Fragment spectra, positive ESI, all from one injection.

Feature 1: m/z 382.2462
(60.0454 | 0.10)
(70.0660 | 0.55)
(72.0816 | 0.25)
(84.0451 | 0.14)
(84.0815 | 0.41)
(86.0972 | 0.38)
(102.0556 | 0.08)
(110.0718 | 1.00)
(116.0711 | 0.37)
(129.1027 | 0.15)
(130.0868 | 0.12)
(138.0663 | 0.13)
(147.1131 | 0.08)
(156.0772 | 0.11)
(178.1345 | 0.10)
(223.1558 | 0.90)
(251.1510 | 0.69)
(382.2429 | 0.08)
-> Tentatively CCC(C)C(NC(=O)C(Cc1cnc[nH]1)NC(=O)C(N)CC(C)C)C(=O)O or a related isomer (C18H31N5O4, [M+H]+). Class: Polypeptides. Estimated probability 0.52. Eluted at 9.2 min.
Fragment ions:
- 60.0454: C2H6NO+
- 70.0660: C4H8N+
- 72.0816: C4H10N+
- 84.0451: C4H6NO+
- 84.0815: C5H10N+
- 86.0972: C5H12N+
- 102.0556: C4H8NO2+
- 110.0718: C5H8N3+
- 116.0711: C5H10NO2+
- 129.1027: C6H13N2O+
- 130.0868: C6H12NO2+
- 138.0663: C6H8N3O+
- 147.1131: C6H15N2O2+
- 156.0772: C6H10N3O2+
- 178.1345: C10H16N3+
- 223.1558: C11H19N4O+
- 251.1510: C12H19N4O2+
- 382.2429: precursor

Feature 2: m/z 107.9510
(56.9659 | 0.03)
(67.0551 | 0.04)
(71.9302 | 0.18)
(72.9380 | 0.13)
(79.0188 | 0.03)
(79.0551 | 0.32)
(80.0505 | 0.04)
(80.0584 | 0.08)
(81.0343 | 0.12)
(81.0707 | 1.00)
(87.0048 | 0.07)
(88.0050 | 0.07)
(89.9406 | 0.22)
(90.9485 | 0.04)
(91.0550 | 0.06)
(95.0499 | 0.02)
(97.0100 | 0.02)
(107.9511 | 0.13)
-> Likely iron adduct ion: FeH4O3+. Estimated probability 0.97. Eluted at 9.2 min.

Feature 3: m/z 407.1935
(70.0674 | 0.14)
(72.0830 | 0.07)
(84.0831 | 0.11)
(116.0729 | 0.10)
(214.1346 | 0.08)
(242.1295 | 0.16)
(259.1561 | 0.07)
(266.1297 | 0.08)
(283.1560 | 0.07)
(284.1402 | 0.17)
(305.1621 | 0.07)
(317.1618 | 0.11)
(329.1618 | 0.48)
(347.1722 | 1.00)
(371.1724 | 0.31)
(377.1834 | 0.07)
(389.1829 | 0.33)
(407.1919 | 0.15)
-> Best ion formula, uncertain: C19H27N4O6+. Estimated probability 0.56. Eluted at 9.2 min.
Fragment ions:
- 214.1346: C13H16N3+
- 242.1295: C14H16N3O+
- 266.1297: C16H16N3O+
- 284.1402: C16H18N3O2+
- 305.1621: C15H21N4O3+
- 317.1618: C16H21N4O3+ loss of C3H6O3
- 329.1618: C17H21N4O3+ loss of C2H6O3
- 347.1722: C17H23N4O4+ loss of C2H4O2
- 371.1724: C19H23N4O4+ loss of 2 H2O
- 377.1834: C18H25N4O5+ loss of CH2O
- 389.1829: C19H25N4O5+ loss of H2O
- 407.1919: precursor

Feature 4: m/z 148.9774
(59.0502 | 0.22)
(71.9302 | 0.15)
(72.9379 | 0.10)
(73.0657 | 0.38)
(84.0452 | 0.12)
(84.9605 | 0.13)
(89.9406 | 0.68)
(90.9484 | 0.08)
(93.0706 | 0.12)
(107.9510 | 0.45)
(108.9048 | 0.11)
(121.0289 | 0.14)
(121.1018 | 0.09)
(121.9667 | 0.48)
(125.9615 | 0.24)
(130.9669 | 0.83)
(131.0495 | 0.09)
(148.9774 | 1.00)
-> Likely iron adduct ion: FeC2H7NO3+. Estimated probability 0.97. Eluted at 9.2 min.

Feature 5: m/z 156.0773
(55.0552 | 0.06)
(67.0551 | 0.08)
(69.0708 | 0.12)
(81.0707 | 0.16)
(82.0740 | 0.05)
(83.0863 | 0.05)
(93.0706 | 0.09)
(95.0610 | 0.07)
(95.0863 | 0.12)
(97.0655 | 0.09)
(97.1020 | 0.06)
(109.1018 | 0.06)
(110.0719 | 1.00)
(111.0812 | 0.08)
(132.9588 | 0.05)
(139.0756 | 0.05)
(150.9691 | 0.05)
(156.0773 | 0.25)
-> Tentatively histidine, NC(Cc1c[nH]cn1)C(=O)O or a related isomer (C6H9N3O2, [M+H]+). Estimated probability 0.62. Eluted at 9.3 min.
Structure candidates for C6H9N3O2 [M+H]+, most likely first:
- histidine, NC(Cc1c[nH]cn1)C(=O)O, p=24%
- something else, p=76%
Fragment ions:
- 55.0552: C4H7+
- 67.0551: C5H7+ loss of CH3N3O2
- 69.0708: C5H9+ loss of CHN3O2
- 95.0610: C5H7N2+ loss of CH3NO2
- 110.0719: C5H8N3+ loss of CH2O2
- 156.0773: precursor

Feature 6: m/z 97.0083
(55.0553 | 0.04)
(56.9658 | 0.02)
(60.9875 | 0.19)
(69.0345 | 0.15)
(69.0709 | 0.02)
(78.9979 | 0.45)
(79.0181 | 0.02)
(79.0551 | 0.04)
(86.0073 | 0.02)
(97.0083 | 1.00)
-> Losses from the precursor: H2O to 78.9979, 2 H2O to 60.9875. Eluted at 9.3 min.

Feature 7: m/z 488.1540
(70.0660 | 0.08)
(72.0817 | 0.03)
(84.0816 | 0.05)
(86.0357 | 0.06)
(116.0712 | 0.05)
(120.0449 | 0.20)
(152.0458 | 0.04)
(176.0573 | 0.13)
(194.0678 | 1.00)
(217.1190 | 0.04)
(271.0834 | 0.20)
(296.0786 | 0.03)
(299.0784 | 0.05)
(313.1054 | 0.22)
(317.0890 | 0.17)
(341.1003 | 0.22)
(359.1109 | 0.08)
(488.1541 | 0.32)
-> Best ion formula, uncertain: C20H22N7O8+. Estimated probability 0.56. Eluted at 9.3 min.
Fragment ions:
- 70.0660: C4H8N+
- 84.0816: C5H10N+
- 116.0712: C5H10NO2+
- 120.0449: C7H6NO+
- 152.0458: C6H6N3O2+
- 317.0890: C14H13N4O5+
- 359.1109: C15H15N6O5+
- 488.1541: precursor

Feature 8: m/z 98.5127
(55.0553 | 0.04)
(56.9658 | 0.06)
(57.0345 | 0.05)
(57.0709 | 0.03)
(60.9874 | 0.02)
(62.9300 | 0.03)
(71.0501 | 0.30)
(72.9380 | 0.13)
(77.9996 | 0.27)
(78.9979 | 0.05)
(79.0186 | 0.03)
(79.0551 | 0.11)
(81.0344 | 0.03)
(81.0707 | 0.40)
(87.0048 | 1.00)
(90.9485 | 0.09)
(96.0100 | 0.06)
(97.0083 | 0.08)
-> No confident match or formula. Eluted at 9.4 min.

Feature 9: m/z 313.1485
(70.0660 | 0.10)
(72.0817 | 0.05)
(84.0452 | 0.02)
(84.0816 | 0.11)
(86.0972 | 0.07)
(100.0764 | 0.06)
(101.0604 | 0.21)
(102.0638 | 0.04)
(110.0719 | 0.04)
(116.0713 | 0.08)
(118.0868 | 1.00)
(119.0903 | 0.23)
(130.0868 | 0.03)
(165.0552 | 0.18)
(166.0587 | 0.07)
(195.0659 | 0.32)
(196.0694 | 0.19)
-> Small ions: 118.0868 C5H12NO2+, 116.0713 C5H10NO2+, 101.0604 C5H9O2+, 100.0764 C5H10NO+, 86.0972 C5H12N+, 84.0816 C5H10N+, 72.0817 C4H10N+, 70.0660 C4H8N+. Eluted at 9.4 min.

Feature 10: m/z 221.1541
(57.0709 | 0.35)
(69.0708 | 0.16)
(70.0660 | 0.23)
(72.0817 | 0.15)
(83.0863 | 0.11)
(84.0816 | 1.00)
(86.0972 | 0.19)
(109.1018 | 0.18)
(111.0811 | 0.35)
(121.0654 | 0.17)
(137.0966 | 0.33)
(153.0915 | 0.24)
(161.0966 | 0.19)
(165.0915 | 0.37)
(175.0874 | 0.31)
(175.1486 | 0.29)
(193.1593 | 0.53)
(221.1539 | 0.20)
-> Losses from the precursor: CO to 193.1593, CH2O2 to 175.1486, C4H8 to 165.0915, C5H8 to 153.0915. Small ions: 137.0966 C9H13O+, 121.0654 C8H9O+, 111.0811 C7H11O+, 109.1018 C8H13+, 86.0972 C5H12N+, 84.0816 C5H10N+, 83.0863 C6H11+, 72.0817 C4H10N+, 70.0660 C4H8N+, 69.0708 C5H9+. Eluted at 9.4 min.

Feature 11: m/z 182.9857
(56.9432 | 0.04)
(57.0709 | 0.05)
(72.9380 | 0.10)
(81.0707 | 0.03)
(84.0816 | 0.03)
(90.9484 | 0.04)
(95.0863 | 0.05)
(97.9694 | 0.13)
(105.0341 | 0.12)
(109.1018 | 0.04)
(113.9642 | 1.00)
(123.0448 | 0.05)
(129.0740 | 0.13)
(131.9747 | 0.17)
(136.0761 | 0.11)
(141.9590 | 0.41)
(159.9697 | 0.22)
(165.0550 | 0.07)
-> Likely iron adduct ion: FeC5H7N2O2+. A better scan would help confirm this. Estimated probability 0.92. Eluted at 9.4 min.

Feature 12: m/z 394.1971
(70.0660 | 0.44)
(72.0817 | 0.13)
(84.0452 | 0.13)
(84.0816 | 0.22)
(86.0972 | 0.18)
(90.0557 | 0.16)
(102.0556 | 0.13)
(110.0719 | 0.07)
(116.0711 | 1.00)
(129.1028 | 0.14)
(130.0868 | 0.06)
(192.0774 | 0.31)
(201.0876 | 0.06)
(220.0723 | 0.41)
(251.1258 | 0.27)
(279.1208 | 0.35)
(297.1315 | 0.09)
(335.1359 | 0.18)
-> C19H28N3O6+; most likely C19H27N3O6 as [M+H]+. No structure assigned. Class: Carboxylic acids and derivatives. A better scan would help confirm this. Estimated probability 0.85. Eluted at 9.5 min.
Structure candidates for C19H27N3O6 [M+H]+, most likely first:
- Ile-Phe-Asp, CCC(C)C(N)C(=O)NC(Cc1ccccc1)C(=O)NC(CC(=O)O)C(=O)O, p=41%
- Leu-Phe-Asp, CC(C)CC(N)C(=O)NC(Cc1ccccc1)C(=O)NC(CC(=O)O)C(=O)O, p=7%
- something else, p=52%
Fragment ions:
- 70.0660: C4H8N+
- 72.0817: C4H10N+
- 84.0452: C4H6NO+
- 84.0816: C5H10N+
- 86.0972: C5H12N+
- 90.0557: C3H8NO2+
- 102.0556: C4H8NO2+
- 110.0719: C5H8N3+
- 116.0711: C5H10NO2+
- 129.1028: C6H13N2O+
- 130.0868: C6H12NO2+
- 192.0774: C9H10N3O2+
- 201.0876: C8H13N2O4+
- 220.0723: C10H10N3O3+
- 251.1258: C9H19N2O6+

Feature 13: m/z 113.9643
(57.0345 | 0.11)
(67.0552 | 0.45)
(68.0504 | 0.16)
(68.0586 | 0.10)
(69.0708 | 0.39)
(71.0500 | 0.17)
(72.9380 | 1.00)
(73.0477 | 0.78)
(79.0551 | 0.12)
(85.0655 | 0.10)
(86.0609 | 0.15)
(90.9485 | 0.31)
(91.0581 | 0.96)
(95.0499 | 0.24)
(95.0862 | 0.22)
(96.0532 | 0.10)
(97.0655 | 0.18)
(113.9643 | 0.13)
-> No annotation. Eluted at 9.5 min.

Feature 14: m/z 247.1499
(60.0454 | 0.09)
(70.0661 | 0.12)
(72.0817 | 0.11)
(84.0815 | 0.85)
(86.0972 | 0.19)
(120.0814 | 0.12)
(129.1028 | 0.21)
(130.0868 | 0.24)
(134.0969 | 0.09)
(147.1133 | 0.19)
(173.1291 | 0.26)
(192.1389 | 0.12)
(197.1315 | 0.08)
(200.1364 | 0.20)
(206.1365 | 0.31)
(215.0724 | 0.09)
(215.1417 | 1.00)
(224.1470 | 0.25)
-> Small ions: 147.1133 C6H15N2O2+, 130.0868 C6H12NO2+, 129.1028 C6H13N2O+, 86.0972 C5H12N+, 84.0815 C5H10N+, 72.0817 C4H10N+, 70.0661 C4H8N+, 60.0454 C2H6NO+. Eluted at 9.5 min.

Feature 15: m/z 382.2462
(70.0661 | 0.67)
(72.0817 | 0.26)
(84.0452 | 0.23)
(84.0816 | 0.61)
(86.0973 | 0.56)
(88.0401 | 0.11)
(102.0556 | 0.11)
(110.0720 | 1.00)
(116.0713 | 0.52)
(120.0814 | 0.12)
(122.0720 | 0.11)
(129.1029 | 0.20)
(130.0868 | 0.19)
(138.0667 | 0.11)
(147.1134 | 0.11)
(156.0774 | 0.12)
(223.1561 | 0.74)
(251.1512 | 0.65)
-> Tentatively CCC(C)C(NC(=O)C(Cc1cnc[nH]1)NC(=O)C(N)CC(C)C)C(=O)O or a related isomer (C18H31N5O4, [M+H]+). Class: Polypeptides. Estimated probability 0.52. Eluted at 9.6 min.
Fragment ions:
- 70.0661: C4H8N+
- 72.0817: C4H10N+
- 84.0452: C4H6NO+
- 84.0816: C5H10N+
- 86.0973: C5H12N+
- 88.0401: C3H6NO2+
- 102.0556: C4H8NO2+
- 110.0720: C5H8N3+
- 116.0713: C5H10NO2+
- 120.0814: C8H10N+
- 122.0720: C6H8N3+
- 129.1029: C6H13N2O+
- 130.0868: C6H12NO2+
- 138.0667: C6H8N3O+
- 147.1134: C6H15N2O2+
- 156.0774: C6H10N3O2+
- 223.1561: C11H19N4O+
- 251.1512: C12H19N4O2+

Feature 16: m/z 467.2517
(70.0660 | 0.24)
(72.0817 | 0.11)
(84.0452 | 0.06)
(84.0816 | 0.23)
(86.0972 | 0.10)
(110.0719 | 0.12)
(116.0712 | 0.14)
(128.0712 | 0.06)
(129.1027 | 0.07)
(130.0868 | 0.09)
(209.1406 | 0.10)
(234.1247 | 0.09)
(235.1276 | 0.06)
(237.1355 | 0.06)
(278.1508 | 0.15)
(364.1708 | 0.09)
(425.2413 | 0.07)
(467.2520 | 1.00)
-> Best ion formula, uncertain: C22H35N4O7+. The call may need more than this one scan. Estimated probability 0.51. Eluted at 9.6 min.
Fragment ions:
- 70.0660: C4H8N+
- 72.0817: C4H10N+
- 84.0452: C4H6NO+
- 84.0816: C5H10N+
- 86.0972: C5H12N+
- 110.0719: C5H8N3+
- 116.0712: C5H10NO2+
- 128.0712: C6H10NO2+
- 129.1027: C6H13N2O+
- 130.0868: C6H12NO2+
- 209.1406: C10H17N4O+
- 234.1247: C12H16N3O2+
- 278.1508: C14H20N3O3+
- 425.2413: C20H33N4O6+ loss of C2H2O
- 467.2520: precursor

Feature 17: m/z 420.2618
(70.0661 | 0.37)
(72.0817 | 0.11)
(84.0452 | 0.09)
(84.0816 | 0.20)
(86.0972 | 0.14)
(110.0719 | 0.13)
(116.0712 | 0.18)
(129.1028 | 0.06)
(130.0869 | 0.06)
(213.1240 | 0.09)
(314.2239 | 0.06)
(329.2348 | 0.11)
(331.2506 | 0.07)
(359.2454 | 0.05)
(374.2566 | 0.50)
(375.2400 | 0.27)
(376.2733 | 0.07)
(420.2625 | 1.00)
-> Formula candidates: C21H34N5O4+ (100% of fragment height); C20H38NO8+ (76% of fragment height). Losses from the precursor: CO2 to 376.2733, CH2O2 to 374.2566. Small ions: 130.0869 C6H12NO2+, 129.1028 C6H13N2O+, 116.0712 C5H10NO2+, 110.0719 C5H8N3+, 86.0972 C5H12N+, 84.0816 C5H10N+, 84.0452 C4H6NO+, 72.0817 C4H10N+, 70.0661 C4H8N+. Eluted at 9.6 min.

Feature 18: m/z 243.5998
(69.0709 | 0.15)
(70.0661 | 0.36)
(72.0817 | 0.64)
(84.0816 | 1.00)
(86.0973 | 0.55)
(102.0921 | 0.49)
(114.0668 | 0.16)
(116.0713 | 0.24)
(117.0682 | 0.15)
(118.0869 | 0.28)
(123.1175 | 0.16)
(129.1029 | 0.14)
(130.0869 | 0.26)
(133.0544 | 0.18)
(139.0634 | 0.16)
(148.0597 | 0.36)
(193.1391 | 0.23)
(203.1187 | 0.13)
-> Unknown. Eluted at 9.6 min.

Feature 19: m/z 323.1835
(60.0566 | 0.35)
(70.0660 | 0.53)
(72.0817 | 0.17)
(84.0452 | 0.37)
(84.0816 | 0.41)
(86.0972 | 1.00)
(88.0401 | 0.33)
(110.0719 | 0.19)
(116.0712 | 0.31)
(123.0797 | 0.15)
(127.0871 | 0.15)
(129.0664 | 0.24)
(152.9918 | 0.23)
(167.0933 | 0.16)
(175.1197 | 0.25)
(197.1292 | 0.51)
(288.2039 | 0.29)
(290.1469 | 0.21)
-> Formula candidates: C14H23N6O3+ (86% of fragment height). Small ions: 129.0664 C5H9N2O2+, 127.0871 C6H11N2O+, 116.0712 C5H10NO2+, 110.0719 C5H8N3+, 88.0401 C3H6NO2+, 86.0972 C5H12N+, 84.0816 C5H10N+, 84.0452 C4H6NO+, 72.0817 C4H10N+, 70.0660 C4H8N+. Eluted at 9.7 min.

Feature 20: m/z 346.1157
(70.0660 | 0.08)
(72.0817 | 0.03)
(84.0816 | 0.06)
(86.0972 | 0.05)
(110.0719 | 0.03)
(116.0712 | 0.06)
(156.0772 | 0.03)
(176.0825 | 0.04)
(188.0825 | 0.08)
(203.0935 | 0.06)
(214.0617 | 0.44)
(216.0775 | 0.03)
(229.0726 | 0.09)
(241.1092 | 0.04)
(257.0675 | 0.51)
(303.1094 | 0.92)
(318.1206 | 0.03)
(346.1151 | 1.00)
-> Small ions: 116.0712 C5H10NO2+, 86.0972 C5H12N+, 84.0816 C5H10N+, 70.0660 C4H8N+. Eluted at 9.7 min.

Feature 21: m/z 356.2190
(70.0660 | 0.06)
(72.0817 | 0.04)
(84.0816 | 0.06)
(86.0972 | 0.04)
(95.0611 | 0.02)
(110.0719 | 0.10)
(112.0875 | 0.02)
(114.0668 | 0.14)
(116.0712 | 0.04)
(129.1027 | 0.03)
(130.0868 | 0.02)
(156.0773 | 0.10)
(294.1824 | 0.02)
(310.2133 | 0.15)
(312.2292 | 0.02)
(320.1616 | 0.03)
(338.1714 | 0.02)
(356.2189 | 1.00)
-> C17H30N3O5+; most likely C17H29N3O5 as [M+H]+. No structure assigned. A better scan would help confirm this. Estimated probability 0.72. Eluted at 9.7 min.
Fragment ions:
- 70.0660: C4H8N+
- 72.0817: C4H10N+
- 84.0816: C5H10N+
- 86.0972: C5H12N+
- 95.0611: C5H7N2+
- 110.0719: C5H8N3+
- 112.0875: C5H10N3+
- 114.0668: C4H8N3O+
- 129.1027: C6H13N2O+
- 130.0868: C6H12NO2+
- 156.0773: C6H10N3O2+
- 294.1824: C15H24N3O3+ loss of C2H6O2
- 310.2133: C16H28N3O3+ loss of CH2O2
- 312.2292: C16H30N3O3+ loss of CO2
- 356.2189: precursor

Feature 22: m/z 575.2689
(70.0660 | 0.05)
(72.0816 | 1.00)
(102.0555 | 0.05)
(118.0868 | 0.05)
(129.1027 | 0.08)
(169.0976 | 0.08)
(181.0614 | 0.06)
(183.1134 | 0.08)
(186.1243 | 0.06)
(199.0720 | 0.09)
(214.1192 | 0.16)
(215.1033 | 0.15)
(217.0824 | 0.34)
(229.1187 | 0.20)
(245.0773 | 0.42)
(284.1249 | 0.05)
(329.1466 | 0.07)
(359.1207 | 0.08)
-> Best ion formula, uncertain: C23H39N6O11+. Estimated probability 0.63. Eluted at 9.7 min.
Fragment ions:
- 70.0660: C4H8N+
- 72.0816: C4H10N+
- 102.0555: C4H8NO2+
- 118.0868: C5H12NO2+
- 129.1027: C6H13N2O+
- 169.0976: C8H13N2O2+
- 181.0614: C8H9N2O3+
- 183.1134: C9H15N2O2+
- 186.1243: C8H16N3O2+
- 199.0720: C8H11N2O4+
- 214.1192: C9H16N3O3+
- 215.1033: C9H15N2O4+
- 217.0824: C8H13N2O5+
- 229.1187: C10H17N2O4+
- 245.0773: C9H13N2O6+
- 284.1249: C12H18N3O5+
- 359.1207: C13H19N4O8+

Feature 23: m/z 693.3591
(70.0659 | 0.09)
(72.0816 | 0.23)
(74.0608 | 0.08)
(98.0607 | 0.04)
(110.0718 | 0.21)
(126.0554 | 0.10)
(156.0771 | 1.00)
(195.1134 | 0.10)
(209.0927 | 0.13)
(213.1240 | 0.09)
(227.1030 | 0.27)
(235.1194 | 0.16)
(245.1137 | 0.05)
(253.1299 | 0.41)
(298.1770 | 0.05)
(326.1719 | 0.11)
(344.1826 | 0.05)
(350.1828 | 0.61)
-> Best ion formula, uncertain: C31H49N8O10+. Estimated probability 0.82. Eluted at 9.7 min.
Fragment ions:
- 70.0659: C4H8N+
- 72.0816: C4H10N+
- 74.0608: C3H8NO+
- 110.0718: C5H8N3+
- 126.0554: C6H8NO2+
- 156.0771: C6H10N3O2+
- 195.1134: C10H15N2O2+
- 209.0927: C10H13N2O3+
- 213.1240: C10H17N2O3+
- 227.1030: C10H15N2O4+
- 245.1137: C10H17N2O5+
- 298.1770: C14H24N3O4+
- 326.1719: C15H24N3O5+
- 344.1826: C15H26N3O6+

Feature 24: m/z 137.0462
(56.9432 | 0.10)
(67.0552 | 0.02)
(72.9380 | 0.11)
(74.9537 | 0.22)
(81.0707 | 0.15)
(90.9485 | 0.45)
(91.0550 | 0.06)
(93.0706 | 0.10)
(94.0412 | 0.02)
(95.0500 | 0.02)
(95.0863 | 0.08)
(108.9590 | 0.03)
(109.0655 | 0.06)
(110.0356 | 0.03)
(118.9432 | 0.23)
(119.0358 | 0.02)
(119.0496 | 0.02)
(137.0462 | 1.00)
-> Best ion formula, uncertain: C5H5N4O+. Much of the strong signal is not assigned to this ion. Eluted at 9.8 min.

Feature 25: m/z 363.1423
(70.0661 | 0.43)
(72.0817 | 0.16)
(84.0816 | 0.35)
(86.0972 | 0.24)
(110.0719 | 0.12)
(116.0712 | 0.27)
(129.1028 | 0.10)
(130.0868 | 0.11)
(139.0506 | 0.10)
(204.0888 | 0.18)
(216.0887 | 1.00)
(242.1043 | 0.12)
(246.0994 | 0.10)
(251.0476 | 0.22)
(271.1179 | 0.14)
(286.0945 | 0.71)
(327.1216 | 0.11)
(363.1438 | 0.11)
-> Formula candidates: C15H19N6O5+ (95% of fragment height). Losses from the precursor: 2 H2O to 327.1216. Small ions: 139.0506 C6H7N2O2+, 130.0868 C6H12NO2+, 129.1028 C6H13N2O+, 116.0712 C5H10NO2+, 110.0719 C5H8N3+, 86.0972 C5H12N+, 84.0816 C5H10N+, 72.0817 C4H10N+, 70.0661 C4H8N+. Eluted at 9.8 min.

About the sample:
Organism or sample type: Mus musculus
Acquired on: Q-Exactive
Preparation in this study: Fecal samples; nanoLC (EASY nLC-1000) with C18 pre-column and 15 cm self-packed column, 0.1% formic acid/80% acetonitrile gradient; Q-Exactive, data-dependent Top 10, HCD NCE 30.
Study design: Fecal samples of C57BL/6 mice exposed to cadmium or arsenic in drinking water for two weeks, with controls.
Material: feces
Medium: drinking water
Strain: C57BL/6
Method: nanoLC Q-Exactive positive DDA
Time: 2 weeks exposure
Title: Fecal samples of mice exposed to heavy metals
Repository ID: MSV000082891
